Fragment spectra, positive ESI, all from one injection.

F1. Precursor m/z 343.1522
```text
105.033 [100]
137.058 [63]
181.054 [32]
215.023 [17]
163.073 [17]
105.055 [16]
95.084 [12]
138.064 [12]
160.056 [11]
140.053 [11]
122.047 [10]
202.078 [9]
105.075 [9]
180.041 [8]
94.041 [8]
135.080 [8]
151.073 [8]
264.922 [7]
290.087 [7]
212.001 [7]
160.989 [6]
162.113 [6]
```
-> Best ion formula, uncertain: C20H23O5+. Much of the strong signal is not assigned to this ion. Eluted at 225 s.

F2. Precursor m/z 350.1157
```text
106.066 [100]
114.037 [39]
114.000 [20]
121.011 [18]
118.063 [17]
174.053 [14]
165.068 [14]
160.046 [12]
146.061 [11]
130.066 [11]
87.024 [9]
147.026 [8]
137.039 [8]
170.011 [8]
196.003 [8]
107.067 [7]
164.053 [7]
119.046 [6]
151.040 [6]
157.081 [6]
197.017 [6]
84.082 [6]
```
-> Best ion formula, uncertain: C16H20N3O4S+. This scan alone may not settle the call. Eluted at 189 s.

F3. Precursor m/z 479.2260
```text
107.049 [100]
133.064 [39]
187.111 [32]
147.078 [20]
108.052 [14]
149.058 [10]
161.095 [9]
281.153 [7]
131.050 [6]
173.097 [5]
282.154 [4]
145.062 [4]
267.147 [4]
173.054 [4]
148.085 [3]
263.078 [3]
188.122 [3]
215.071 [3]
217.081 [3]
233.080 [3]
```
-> [M+H]+ of C25H34O9; a weak lead is OCC1OC(OC(CCc2ccc(O)cc2)CC(O)CCc2ccc(O)cc2)C(O)C(O)C1O or something close to it. Eluted at 239 s.
Chance of each structure for C25H34O9 [M+H]+: OCC1OC(OC(CCc2ccc(O)cc2)CC(O)CCc2ccc(O)cc2)C(O)C(O)C1O 0.58; OCC1OC(OC(CCCCc2ccc(O)c(O)c2)CCc2ccc(O)cc2)C(O)C(O)C1O 0.05; other 0.37

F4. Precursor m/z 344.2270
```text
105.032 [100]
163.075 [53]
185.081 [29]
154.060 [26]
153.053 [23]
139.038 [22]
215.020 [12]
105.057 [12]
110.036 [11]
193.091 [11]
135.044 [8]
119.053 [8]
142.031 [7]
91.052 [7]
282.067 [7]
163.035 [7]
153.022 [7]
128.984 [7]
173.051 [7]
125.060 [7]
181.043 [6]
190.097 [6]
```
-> Best ion formula, uncertain: C14H34NO8+. This scan alone may not settle the call. Eluted at 184 s.

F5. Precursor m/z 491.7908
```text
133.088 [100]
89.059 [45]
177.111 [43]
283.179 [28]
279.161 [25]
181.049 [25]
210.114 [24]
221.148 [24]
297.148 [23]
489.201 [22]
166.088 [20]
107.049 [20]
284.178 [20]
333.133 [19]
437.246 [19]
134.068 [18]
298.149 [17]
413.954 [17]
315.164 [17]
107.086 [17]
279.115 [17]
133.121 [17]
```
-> Fragments with one fitting formula: 133.121 C7H17O2+, 107.086 C8H11+, 89.059 C4H9O2+. Eluted at 241 s.

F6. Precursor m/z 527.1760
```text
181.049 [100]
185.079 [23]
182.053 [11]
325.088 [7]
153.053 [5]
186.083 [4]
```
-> C24H31O13+; most likely C24H30O13 as [M+H]+. No structure assigned. This scan alone may not settle the call. Eluted at 242 s.
Chance of each structure for C24H30O13 [M+H]+: COc1cc(C(=O)OCC2OC(Oc3cc(OC)c(OC)c(OC)c3)C(O)C(O)C2O)cc(OC)c1O 0.16; other 0.84

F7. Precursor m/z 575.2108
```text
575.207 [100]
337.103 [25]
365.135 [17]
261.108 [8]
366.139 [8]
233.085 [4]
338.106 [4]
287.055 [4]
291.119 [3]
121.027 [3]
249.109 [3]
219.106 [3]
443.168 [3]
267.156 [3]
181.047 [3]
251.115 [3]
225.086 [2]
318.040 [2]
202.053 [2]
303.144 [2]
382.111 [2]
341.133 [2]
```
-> Precursor loses C5H8O4 to 443.168. Best ion formula, uncertain: C27H36NaO12+. This scan alone may not settle the call. Eluted at 216 s.

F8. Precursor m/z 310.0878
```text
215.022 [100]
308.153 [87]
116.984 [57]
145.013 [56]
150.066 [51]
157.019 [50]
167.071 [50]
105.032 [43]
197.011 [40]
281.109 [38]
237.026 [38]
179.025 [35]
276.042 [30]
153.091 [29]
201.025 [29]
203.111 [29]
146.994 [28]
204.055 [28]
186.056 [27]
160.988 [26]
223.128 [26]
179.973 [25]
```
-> Fragments with one fitting formula: 145.013 C5H5O5+. Eluted at 229 s.

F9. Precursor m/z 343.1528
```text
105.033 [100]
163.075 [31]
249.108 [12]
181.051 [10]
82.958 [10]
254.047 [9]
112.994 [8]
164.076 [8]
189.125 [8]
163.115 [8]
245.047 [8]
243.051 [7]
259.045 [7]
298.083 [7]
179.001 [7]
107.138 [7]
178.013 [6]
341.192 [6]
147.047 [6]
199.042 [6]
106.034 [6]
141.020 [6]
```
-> [M+H]+ of C20H22O5; a weak lead is Di(propylene glycol) dibenzoate, CC(COCC(C)OC(=O)c1ccccc1)OC(=O)c1ccccc1 or something close to it. Eluted at 193 s.
Chance of each structure for C20H22O5 [M+H]+: Di(propylene glycol) dibenzoate, CC(COCC(C)OC(=O)c1ccccc1)OC(=O)c1ccccc1 0.43; 2-(2-benzoyloxypropoxy)propyl benzoate, CC(COC(=O)c1ccccc1)OCC(C)OC(=O)c1ccccc1 0.06; 3-(2-benzoyloxypropoxy)propyl benzoate, CC(COCCCOC(=O)c1ccccc1)OC(=O)c1ccccc1 0.03; other 0.48

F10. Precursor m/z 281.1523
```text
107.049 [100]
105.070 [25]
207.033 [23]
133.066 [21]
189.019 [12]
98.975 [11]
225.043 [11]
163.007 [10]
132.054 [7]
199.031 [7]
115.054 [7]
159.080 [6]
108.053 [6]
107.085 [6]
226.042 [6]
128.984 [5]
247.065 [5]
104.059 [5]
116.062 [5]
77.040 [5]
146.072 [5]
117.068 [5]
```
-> C19H21O2+; most likely C19H20O2 as [M+H]+. No structure assigned. Eluted at 239 s.
Chance of each structure for C19H22O3 [M+H-H2O]+: 5-Hydroxy-7-(4-hydroxyphenyl)-1-phenylheptan-3-one, O=C(CCc1ccccc1)CC(O)CCc1ccc(O)cc1 0.10; other 0.90

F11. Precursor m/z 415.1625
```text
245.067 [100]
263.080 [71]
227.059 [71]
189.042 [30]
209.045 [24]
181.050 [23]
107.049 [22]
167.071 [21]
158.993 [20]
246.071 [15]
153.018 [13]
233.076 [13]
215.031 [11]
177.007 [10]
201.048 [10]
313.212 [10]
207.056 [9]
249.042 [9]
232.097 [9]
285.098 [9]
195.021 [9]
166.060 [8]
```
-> Fragments with one fitting formula: 107.049 C7H7O+. Eluted at 238 s.

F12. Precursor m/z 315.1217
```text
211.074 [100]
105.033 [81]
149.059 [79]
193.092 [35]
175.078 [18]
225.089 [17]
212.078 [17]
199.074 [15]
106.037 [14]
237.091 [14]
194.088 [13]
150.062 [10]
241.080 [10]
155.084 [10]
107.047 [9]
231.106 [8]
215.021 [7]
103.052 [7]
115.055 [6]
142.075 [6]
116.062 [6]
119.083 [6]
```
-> [M+H]+ of C18H18O5; best candidate, uncertain: Diethylene glycol dibenzoate, O=C(OCCOCCOC(=O)c1ccccc1)c1ccccc1. Eluted at 256 s.
Chance of each structure for C18H18O5 [M+H]+: Diethylene glycol dibenzoate, O=C(OCCOCCOC(=O)c1ccccc1)c1ccccc1 0.57; other 0.43

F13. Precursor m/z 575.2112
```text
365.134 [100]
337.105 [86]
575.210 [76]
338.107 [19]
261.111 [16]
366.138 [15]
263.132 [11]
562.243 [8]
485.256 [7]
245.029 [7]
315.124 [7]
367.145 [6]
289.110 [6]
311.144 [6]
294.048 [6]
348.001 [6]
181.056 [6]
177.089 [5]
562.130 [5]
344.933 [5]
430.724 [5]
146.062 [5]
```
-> Best ion formula, uncertain: C27H36NaO12+. This scan alone may not settle the call. Eluted at 213 s.

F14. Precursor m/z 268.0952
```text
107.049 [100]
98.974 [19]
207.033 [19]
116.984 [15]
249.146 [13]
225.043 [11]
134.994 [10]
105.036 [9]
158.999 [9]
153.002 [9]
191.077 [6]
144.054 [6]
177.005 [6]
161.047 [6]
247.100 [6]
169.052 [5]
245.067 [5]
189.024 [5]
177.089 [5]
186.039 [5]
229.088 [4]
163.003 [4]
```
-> Best ion formula, uncertain: C16H14NO3+. This scan alone may not settle the call. Eluted at 239 s.

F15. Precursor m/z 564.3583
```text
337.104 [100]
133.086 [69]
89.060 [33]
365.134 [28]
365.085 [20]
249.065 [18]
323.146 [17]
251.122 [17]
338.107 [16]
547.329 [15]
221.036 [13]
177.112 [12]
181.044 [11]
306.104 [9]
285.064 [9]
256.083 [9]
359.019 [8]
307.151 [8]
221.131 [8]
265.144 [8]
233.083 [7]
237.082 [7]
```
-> Best ion formula, uncertain: C24H54NO13+. Eluted at 211 s.

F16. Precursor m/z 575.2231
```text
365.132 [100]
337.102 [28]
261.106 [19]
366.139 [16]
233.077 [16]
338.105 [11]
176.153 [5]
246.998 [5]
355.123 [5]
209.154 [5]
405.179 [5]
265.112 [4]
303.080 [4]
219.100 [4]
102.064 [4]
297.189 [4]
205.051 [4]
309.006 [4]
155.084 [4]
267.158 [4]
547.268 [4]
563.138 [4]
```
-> Best ion formula, uncertain: C31H36NaO9+. This scan alone may not settle the call. Much of the strong signal is not assigned to this ion. Eluted at 276 s.

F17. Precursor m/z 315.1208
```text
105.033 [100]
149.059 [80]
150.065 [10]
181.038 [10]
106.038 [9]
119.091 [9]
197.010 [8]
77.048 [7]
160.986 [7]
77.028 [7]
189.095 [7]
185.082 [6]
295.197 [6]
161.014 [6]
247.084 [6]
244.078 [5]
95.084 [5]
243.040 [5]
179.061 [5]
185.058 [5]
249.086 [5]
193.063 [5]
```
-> [M+H]+ of C18H18O5; probably Diethylene glycol dibenzoate, O=C(OCCOCCOC(=O)c1ccccc1)c1ccccc1 or a near isomer. Eluted at 224 s.
Chance of each structure for C18H18O5 [M+H]+: Diethylene glycol dibenzoate, O=C(OCCOCCOC(=O)c1ccccc1)c1ccccc1 0.43; 2-[2-(2-benzoyloxyethoxy)ethyl]benzoic acid, O=C(OCCOCCc1ccccc1C(=O)O)c1ccccc1 0.08; other 0.49

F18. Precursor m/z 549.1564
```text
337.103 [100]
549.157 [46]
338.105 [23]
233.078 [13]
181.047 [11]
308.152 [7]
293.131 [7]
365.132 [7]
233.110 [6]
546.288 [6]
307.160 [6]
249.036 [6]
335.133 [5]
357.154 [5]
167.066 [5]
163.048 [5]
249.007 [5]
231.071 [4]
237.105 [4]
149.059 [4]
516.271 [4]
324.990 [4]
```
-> [M+Na]+ of C24H30O13; a weak lead is COc1cc(C(=O)OCC2OC(Oc3cc(OC)c(OC)c(OC)c3)C(O)C(O)C2O)cc(OC)c1O or something close to it. This ion alone may not settle the call. Eluted at 240 s.

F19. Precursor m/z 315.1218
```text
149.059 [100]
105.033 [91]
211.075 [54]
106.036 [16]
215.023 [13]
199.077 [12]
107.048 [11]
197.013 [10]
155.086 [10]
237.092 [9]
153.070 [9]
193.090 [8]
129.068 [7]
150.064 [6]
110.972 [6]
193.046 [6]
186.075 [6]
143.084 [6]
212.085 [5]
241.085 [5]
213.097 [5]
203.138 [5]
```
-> [M+H]+ of C18H18O5; probably Diethylene glycol dibenzoate, O=C(OCCOCCOC(=O)c1ccccc1)c1ccccc1 or a near isomer. Eluted at 254 s.
Chance of each structure for C18H18O5 [M+H]+: Diethylene glycol dibenzoate, O=C(OCCOCCOC(=O)c1ccccc1)c1ccccc1 0.46; 2-[2-(2-benzoyloxyethoxy)ethyl]benzoic acid, O=C(OCCOCCc1ccccc1C(=O)O)c1ccccc1 0.06; other 0.48

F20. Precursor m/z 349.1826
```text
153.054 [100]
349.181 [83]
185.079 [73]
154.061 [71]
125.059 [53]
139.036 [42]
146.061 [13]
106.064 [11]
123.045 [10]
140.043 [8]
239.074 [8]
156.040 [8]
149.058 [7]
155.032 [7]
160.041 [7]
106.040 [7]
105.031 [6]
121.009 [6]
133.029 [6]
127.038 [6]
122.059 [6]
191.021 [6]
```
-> [M+Na]+ of C14H30O8; a weak lead is heptaethylene glycol, OCCOCCOCCOCCOCCOCCOCCO or something close to it. This ion alone may not settle the call. Eluted at 182 s.

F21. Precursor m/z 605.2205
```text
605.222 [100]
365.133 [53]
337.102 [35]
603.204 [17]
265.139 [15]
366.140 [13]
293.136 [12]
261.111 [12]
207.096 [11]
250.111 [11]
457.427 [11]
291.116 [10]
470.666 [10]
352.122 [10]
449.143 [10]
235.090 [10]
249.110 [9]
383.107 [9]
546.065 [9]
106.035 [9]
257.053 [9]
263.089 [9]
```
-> Best ion formula, uncertain: C28H38NaO13+. This scan alone may not settle the call. Eluted at 204 s.

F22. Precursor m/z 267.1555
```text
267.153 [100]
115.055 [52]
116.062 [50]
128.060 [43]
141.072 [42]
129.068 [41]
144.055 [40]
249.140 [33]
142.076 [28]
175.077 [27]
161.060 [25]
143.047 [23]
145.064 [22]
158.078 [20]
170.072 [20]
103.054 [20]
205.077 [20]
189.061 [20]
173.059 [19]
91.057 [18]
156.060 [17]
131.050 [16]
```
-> Fragments with one fitting formula: 144.055 C8H6N3+. Eluted at 219 s.

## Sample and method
Species: Homo sapiens
MS platform: maXis
Study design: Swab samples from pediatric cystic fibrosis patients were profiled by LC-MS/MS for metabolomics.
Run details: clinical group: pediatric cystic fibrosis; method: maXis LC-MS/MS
Title: Pediatric CF samples
MassIVE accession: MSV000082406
